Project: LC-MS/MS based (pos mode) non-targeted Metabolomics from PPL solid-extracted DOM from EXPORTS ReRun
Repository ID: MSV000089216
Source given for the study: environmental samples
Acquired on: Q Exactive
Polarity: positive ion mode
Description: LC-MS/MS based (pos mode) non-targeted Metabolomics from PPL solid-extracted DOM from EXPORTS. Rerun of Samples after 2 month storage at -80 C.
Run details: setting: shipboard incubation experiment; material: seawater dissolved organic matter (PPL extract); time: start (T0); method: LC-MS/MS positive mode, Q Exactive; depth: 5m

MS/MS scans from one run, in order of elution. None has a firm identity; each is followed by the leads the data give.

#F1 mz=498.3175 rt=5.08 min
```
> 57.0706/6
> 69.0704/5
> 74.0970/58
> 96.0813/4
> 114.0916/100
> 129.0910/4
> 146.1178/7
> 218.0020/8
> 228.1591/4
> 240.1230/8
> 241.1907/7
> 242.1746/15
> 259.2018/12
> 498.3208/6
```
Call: Tentative composition C25H44N3O7+.

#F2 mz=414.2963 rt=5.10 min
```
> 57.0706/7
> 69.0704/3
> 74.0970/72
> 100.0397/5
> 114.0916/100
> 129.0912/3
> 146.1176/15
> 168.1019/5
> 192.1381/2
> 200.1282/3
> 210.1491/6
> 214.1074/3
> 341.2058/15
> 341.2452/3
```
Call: C21H40N3O5+; most likely C21H39N3O5 as [M+H]+. No structure assigned.

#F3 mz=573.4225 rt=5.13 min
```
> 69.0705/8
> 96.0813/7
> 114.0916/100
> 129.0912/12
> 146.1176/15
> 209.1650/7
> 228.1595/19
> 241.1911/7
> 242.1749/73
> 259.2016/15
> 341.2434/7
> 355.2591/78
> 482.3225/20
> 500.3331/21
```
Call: C29H57N4O7+; most likely C29H53N3O7 as [M+NH4]+. No structure assigned.
Ranked candidates for C29H53N3O7 [M+NH4]+: 0.14 COC(=O)CCCCCNC(=O)CCCCCNC(=O)CCCCCNC(=O)CCCCC(=O)OC(C)(C)C (in silico) | 0.86 not listed

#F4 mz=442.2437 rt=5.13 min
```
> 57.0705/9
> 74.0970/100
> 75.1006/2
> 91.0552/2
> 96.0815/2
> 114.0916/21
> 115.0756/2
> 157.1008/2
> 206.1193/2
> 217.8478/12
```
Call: Fragments with one fitting formula: 114.0916 C6H12NO+, 74.0970 C4H12N+, 57.0705 C4H9+. Candidate ion formulas, none certain: C22H36NO8+ (66% of fragment height).

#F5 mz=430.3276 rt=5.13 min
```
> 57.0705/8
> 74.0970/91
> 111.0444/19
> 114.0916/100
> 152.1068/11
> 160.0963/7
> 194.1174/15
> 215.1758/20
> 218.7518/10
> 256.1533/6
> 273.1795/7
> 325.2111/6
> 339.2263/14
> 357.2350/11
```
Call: Tentative composition C22H44N3O5+. Another ion of the same compound would help confirm this.

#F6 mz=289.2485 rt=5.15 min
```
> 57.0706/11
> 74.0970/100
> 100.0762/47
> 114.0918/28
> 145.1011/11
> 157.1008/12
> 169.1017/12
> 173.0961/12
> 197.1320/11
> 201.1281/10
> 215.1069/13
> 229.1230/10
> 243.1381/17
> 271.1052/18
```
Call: Tentative composition C15H33N2O3+.

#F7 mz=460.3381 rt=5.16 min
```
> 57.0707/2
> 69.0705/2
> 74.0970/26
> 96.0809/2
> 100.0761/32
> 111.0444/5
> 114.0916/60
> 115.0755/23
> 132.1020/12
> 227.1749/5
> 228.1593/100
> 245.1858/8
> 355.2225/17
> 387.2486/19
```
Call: Tentative composition C23H46N3O6+.

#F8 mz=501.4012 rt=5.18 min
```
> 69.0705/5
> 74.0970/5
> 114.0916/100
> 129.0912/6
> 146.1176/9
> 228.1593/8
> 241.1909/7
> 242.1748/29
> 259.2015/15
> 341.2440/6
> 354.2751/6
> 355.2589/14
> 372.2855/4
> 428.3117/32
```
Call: Fragments with one fitting formula: 146.1176 C7H16NO2+, 129.0912 C7H13O2+, 114.0916 C6H12NO+. Candidate ion formulas, none certain: C26H53N4O5+ (87% of fragment height).

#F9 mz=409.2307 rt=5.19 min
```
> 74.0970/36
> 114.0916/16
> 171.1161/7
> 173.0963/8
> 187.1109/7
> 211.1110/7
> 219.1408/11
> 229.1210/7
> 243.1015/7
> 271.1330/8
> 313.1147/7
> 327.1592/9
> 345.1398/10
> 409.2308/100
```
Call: Fragments with one fitting formula: 114.0916 C6H12NO+, 74.0970 C4H12N+.

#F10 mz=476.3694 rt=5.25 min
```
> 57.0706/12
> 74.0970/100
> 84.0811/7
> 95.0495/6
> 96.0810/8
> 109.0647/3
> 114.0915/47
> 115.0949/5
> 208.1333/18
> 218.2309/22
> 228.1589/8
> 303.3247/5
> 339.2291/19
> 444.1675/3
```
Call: Fragments with one fitting formula: 114.0915 C6H12NO+, 96.0810 C6H10N+, 84.0811 C5H10N+, 74.0970 C4H12N+, 57.0706 C4H9+. Candidate ion formulas, none certain: C24H50N3O6+ (63% of fragment height).

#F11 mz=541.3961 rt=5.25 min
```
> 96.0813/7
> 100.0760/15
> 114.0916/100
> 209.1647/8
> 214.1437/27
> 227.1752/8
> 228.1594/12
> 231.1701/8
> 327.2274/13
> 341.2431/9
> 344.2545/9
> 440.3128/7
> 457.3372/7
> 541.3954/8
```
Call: C28H53N4O6+; most likely C28H52N4O6 as [M+H]+. No structure assigned.

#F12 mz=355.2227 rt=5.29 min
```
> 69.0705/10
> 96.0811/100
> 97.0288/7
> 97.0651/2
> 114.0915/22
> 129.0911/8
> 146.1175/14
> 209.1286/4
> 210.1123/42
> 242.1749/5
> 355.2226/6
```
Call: C18H31N2O5+; most likely C18H30N2O5 as [M+H]+. No structure assigned.

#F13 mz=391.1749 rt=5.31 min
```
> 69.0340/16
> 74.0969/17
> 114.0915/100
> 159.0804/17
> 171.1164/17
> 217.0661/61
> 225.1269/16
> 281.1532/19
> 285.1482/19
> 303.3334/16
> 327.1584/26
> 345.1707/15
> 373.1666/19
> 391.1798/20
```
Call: Mass differences fit H2O to 373.1666, CH2O2 to 345.1707. The ion is C21H27O7+.

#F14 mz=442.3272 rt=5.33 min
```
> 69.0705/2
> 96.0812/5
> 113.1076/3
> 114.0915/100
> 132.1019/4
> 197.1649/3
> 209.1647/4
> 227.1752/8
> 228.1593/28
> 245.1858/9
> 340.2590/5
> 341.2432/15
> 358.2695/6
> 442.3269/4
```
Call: C23H44N3O5+; most likely C23H43N3O5 as [M+H]+. No structure assigned.

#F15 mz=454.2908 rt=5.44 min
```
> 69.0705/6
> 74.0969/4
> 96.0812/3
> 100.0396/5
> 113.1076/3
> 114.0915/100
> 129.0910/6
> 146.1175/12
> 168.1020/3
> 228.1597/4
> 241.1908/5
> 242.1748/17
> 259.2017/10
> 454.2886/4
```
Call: C23H40N3O6+; most likely C23H39N3O6 as [M+H]+. No structure assigned.
Ranked candidates for C23H39N3O6 [M+H]+: 0.11 COC(=O)CCCCCNC(=O)CCCCCNC(=O)CCCCCN1C(=O)CCC1=O (in silico) | 0.89 not listed

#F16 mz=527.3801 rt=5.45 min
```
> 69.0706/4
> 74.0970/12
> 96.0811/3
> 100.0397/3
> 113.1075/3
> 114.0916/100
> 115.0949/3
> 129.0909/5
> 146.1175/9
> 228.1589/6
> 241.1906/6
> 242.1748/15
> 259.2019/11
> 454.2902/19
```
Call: C27H51N4O6+; most likely C27H50N4O6 as [M+H]+. No structure assigned. Likely class: Fatty Acyls.

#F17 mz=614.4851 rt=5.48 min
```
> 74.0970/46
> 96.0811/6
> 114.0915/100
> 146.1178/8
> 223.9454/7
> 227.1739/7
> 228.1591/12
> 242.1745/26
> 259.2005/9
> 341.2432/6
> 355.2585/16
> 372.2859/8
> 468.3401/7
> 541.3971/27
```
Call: Fragments with one fitting formula: 146.1178 C7H16NO2+, 114.0915 C6H12NO+, 96.0811 C6H10N+, 74.0970 C4H12N+.

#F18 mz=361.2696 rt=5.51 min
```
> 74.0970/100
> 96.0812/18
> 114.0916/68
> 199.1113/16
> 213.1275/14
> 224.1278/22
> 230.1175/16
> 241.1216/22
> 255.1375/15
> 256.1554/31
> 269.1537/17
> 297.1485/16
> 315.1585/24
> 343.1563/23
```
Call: Fragments with one fitting formula: 114.0916 C6H12NO+, 96.0812 C6H10N+, 74.0970 C4H12N+. Candidate ion formulas, none certain: C18H37N2O5+ (40% of fragment height).

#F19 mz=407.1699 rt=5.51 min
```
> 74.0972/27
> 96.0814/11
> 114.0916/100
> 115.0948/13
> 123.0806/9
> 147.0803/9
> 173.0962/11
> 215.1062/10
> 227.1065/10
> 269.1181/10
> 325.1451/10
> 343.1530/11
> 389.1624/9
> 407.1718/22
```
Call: Mass differences fit C6H12O6 to 227.1065. Tentative composition C21H27O8+. This scan alone may not settle the call. Some main peaks are unassigned, so the spectrum may be mixed.

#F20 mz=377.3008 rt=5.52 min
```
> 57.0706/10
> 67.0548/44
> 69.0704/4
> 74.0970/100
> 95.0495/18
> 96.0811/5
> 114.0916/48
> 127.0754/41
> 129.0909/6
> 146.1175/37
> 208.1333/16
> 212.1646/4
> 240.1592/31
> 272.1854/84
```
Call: Fragments with one fitting formula: 146.1175 C7H16NO2+, 127.0754 C7H11O2+, 114.0916 C6H12NO+, 74.0970 C4H12N+, 67.0548 C5H7+.

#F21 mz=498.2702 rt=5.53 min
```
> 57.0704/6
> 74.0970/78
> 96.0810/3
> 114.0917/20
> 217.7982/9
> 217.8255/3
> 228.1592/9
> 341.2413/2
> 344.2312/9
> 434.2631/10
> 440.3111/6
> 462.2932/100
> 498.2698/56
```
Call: Tentative composition C25H40NO9+. Another ion of the same compound would help confirm this.

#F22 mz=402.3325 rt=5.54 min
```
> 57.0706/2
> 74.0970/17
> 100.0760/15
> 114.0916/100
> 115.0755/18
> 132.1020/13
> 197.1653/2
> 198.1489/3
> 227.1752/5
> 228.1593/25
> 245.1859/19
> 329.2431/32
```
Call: Tentative composition C21H44N3O4+.

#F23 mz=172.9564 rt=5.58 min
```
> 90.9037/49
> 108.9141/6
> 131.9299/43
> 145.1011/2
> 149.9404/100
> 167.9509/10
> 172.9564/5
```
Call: Reads as inorganic or metal-containing ion.

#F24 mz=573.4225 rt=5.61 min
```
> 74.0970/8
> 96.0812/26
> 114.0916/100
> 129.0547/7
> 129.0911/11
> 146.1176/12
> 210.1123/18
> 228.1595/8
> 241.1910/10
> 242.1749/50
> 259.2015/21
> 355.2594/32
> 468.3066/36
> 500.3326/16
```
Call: C29H57N4O7+; most likely C29H53N3O7 as [M+NH4]+. No structure assigned.
Ranked candidates for C29H53N3O7 [M+NH4]+: 0.14 COC(=O)CCCCCNC(=O)CCCCCNC(=O)CCCCCNC(=O)CCCCC(=O)OC(C)(C)C (in silico) | 0.86 not listed

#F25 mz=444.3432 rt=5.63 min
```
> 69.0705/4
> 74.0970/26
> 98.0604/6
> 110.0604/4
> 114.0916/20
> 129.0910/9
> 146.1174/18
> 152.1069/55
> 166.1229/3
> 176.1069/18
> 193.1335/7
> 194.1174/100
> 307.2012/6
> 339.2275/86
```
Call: Fragments with one fitting formula: 152.1069 C9H14NO+, 129.0910 C7H13O2+, 114.0916 C6H12NO+, 98.0604 C5H8NO+, 74.0970 C4H12N+.

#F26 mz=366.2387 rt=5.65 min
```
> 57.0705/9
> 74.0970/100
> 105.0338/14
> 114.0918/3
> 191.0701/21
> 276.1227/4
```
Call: Tentative composition C19H32N3O4+. Another ion of the same compound would help confirm this.

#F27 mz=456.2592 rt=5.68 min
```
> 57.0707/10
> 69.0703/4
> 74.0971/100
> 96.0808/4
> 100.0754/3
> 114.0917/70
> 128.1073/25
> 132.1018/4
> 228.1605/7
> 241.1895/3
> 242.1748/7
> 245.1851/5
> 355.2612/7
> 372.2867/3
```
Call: Fragments with one fitting formula: 128.1073 C7H14NO+, 114.0917 C6H12NO+, 74.0971 C4H12N+.

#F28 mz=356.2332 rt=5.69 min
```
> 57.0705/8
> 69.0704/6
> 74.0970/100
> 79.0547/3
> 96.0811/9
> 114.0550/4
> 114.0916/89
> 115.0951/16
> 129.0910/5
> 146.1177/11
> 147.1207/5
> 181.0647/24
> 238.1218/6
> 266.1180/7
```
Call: Fragments with one fitting formula: 146.1177 C7H16NO2+, 114.0916 C6H12NO+, 96.0811 C6H10N+, 74.0970 C4H12N+, 57.0705 C4H9+. Candidate ion formulas, none certain: C21H30N3O2+ (70% of fragment height). The first would be C21H29N3O2 as [M+H]+.

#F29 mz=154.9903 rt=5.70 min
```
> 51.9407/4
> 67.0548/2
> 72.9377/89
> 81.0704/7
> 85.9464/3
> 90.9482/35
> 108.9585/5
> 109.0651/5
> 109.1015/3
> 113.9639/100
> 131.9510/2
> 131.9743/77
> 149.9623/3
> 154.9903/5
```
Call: Reads as inorganic or metal-containing ion.
